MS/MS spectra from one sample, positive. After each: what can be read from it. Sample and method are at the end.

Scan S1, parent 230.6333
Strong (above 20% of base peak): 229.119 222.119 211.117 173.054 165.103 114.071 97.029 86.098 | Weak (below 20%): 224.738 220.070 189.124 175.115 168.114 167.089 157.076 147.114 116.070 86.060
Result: Formula: undetermined. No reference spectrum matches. RT 1.3 min.

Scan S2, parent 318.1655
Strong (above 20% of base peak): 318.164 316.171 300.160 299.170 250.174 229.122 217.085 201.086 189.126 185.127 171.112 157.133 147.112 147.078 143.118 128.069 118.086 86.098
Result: Composition C13H24N3O6+; not identified further. This scan alone may not settle the call. RT 1.3 min.

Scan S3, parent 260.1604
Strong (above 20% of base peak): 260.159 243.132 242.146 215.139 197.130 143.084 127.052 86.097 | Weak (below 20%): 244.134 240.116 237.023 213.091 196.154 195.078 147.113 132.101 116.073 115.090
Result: Best ion formula, uncertain: C11H22N3O4+. RT 1.3 min.

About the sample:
Species: Mus musculus
Acquired on: maXis
Preparation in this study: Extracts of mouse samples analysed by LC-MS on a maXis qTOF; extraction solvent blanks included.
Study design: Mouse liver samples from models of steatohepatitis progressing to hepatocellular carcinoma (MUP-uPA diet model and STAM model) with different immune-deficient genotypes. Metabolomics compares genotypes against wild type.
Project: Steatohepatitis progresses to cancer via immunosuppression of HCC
Tags: HCC, NAFLD, NASH
